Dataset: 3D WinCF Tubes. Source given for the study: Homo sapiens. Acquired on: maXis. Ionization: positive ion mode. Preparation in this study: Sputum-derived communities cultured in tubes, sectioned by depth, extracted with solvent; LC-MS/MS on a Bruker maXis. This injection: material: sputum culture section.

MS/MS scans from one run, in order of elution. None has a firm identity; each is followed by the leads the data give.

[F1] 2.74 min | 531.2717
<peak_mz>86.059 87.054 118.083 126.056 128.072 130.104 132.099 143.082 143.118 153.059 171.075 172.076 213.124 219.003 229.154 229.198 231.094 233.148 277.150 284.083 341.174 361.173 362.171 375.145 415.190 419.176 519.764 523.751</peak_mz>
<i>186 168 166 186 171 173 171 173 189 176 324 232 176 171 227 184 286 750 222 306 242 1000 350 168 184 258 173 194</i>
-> Fragments with one fitting formula: 126.056 C6H8NO2+, 87.054 C3H7N2O+, 86.059 C4H8NO+. No confident formula. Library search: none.

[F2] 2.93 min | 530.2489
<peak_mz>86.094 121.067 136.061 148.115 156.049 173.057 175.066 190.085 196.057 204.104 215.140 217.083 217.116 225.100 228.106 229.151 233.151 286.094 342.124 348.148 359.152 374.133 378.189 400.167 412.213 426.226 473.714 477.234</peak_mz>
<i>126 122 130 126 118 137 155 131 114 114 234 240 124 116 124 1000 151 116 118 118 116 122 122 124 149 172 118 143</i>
<ann>"" "" "" "" "C3H10NO6+" "" "" "C11H12NO2+" "" "" "" "" "" "" "C7H18NO7+" "" "" "" "C9H20N5O9+" "" "" "" "" "" "" "C20H32N3O7+" "" ""</ann>
-> Best ion formula, uncertain: C22H36N5O10+. The call may need more than this one scan.

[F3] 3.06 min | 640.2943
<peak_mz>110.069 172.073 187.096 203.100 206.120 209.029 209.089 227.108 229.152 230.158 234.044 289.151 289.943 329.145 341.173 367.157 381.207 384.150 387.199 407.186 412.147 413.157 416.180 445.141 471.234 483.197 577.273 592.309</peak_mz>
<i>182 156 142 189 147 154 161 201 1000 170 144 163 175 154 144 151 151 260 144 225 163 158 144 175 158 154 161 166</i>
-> No confident formula. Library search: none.

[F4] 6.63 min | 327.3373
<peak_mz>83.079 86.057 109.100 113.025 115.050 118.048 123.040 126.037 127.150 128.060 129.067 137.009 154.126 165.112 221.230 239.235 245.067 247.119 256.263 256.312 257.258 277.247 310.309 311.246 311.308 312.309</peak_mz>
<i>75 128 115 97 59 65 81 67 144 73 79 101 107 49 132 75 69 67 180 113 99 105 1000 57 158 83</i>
<ann>"" "" "C8H13+" "" "" "" "" "" "" "" "" "" "" "" "" "C16H31O+" "" "" "C16H34NO+" "" "C15H33N2O+" "" "C20H40NO+" "" "" ""</ann>
-> [M+H]+ of C20H42N2O; probably palmitoylputrescine, CCCCCCCCCCCCCCCC(=O)NCCCCN or a near isomer.
Candidates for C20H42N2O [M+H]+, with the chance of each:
  N-(2-aminoethyl)octadecanamide, CCCCCCCCCCCCCCCCCC(=O)NCCN: 0.13
  palmitoylputrescine, CCCCCCCCCCCCCCCC(=O)NCCCCN: 0.12
  4-amino-N-hexadecylbutanamide, CCCCCCCCCCCCCCCCNC(=O)CCCN: 0.04
  something else: 0.71

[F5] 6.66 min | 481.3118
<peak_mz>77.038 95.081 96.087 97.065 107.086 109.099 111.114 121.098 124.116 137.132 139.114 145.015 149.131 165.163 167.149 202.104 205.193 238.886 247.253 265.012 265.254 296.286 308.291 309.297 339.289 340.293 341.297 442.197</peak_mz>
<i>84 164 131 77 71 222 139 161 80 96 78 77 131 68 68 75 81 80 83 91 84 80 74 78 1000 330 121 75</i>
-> Fragments with one fitting formula: 137.132 C10H17+, 107.086 C8H11+, 97.065 C6H9O+. No confident formula. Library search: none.

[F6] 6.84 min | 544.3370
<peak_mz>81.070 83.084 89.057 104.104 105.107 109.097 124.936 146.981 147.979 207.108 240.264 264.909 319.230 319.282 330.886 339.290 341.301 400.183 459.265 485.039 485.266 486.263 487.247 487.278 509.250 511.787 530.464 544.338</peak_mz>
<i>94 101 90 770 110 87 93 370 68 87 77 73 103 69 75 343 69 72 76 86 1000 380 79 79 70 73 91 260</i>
<ann>"C6H9+" "C6H11+" "" "" "" "" "" "C2H5NaO4P+" "C3H3NO4P+" "" "" "" "" "C18H39O4+" "" "" "C21H41O3+" "C17H32NNaO6P+" "" "" "C23H43NaO7P+" "" "" "C23H45NaO7P+" "" "" "" "C26H52NNaO7P+ precursor"</ann>
-> Ion C26H52NNaO7P+, likely [M+Na]+ of C26H52NO7P; structure open. Likely class: Glycerophospholipids.

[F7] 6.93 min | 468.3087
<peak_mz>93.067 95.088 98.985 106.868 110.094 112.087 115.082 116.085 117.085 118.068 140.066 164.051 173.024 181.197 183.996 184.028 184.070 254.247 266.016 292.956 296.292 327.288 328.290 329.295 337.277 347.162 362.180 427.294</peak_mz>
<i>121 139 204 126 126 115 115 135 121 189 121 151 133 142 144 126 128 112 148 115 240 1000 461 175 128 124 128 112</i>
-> Best ion formula, uncertain: C22H47NO7P+.

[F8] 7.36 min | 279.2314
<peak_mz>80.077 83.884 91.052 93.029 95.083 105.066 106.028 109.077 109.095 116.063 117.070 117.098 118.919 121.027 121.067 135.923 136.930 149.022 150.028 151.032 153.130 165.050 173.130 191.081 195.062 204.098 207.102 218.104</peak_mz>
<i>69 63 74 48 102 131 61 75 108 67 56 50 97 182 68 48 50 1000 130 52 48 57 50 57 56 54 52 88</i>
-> No confident formula. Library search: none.

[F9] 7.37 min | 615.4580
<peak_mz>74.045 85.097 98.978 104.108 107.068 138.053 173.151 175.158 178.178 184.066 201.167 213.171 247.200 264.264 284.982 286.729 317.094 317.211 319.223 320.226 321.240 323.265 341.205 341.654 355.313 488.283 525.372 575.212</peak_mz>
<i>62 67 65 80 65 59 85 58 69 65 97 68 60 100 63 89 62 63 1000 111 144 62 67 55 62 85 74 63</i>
<ann>"" "" "" "" "" "" "" "" "" "" "" "" "" "" "" "" "" "C20H29O3+" "C18H32NaO3+" "" "" "" "C20H30NaO3+" "" "" "" "" ""</ann>
-> Composition C36H64NaO6+; not identified further. A better scan would help confirm this.

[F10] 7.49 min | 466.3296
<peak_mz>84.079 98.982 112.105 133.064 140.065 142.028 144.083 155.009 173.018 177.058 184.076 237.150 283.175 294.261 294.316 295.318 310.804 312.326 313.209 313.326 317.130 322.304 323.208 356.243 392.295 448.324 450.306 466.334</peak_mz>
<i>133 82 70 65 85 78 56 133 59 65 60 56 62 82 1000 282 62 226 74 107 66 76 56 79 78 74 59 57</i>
<ann>"C5H10N+" "" "" "C9H9O+" "" "" "" "C3H8O5P+" "" "" "" "" "" "" "C20H40N+" "" "" "C20H42NO+" "" "" "" "" "" "" "" "" "" ""</ann>
-> A weak lead: LPE O-18:1, C23H48NO6P, [M+H]+.

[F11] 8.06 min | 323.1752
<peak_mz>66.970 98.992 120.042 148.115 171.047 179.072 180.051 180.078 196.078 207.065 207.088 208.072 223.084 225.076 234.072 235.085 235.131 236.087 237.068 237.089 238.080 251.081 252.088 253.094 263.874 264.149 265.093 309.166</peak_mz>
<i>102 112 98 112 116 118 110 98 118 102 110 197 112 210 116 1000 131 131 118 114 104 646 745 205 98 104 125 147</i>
<ann>"" "" "" "" "" "" "" "" "" "" "" "" "" "" "" "C15H11N2O+" "" "" "" "C16H13O2+" "" "C15H11N2O2+" "" "" "" "" "" ""</ann>
-> Ion C20H23N2O2+, likely [M+H]+ of C20H22N2O2; structure open.
Candidates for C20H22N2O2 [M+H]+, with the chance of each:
  1-(methylamino)-4-(pentylamino)anthracene-9,10-dione, CCCCCNc1ccc(NC)c2c1C(=O)c1ccccc1C2=O: 0.45
  1,4-bis(propylamino)anthracene-9,10-dione, CCCNc1ccc(NCCC)c2c1C(=O)c1ccccc1C2=O: 0.06
  something else: 0.49

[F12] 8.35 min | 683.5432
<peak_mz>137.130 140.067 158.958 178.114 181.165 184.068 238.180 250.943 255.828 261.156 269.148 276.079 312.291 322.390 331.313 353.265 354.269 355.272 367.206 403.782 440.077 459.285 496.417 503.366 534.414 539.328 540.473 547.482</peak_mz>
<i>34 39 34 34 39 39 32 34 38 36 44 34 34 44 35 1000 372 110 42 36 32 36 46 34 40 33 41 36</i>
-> Best ion formula, uncertain: C38H76NaO8+. A better scan would help confirm this.

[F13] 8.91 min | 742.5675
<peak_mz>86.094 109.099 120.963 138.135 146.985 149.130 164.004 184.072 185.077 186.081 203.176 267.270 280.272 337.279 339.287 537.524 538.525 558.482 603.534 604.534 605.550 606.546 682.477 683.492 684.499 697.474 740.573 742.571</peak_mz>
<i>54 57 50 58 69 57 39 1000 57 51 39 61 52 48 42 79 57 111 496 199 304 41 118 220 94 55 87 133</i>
<ann>"" "" "" "" "C4H4O4P+" "" "" "" "" "" "" "" "" "" "C21H39O3+" "C35H69O3+" "" "" "C39H71O4+" "" "C39H73O4+" "C38H72NO4+" "" "" "C38H71NO7P+" "" "" "C42H81NO7P+ precursor"</ann>
-> A weak lead: PC O-34:3, C42H80NO7P, [M+H]+. A better scan would help confirm this.

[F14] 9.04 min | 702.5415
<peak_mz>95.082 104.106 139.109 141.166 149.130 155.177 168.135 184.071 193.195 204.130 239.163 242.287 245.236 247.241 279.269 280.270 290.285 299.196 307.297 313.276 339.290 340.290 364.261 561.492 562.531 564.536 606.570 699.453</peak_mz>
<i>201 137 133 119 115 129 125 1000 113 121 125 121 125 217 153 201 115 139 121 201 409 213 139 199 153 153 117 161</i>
<ann>"" "C5H14NO+" "" "" "" "" "" "" "C14H25+" "" "C14H23O3+" "" "" "C18H31+" "C19H35O+" "" "C20H36N+" "C13H32O5P+" "C21H39O+" "" "C21H39O3+" "" "" "" "C33H73NO3P+" "C36H70NO3+" "" ""</ann>
-> Best ion formula, uncertain: C39H77NO7P+. Likely class: Glycerophospholipids.

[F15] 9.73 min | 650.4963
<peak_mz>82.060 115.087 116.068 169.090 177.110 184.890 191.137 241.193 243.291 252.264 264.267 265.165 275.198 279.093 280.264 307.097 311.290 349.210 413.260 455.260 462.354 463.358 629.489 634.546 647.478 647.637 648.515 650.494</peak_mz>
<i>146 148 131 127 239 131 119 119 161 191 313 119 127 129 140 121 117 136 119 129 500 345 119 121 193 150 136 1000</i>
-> Best ion formula, uncertain: C36H69NNaO7+. This ion alone may not settle the call.
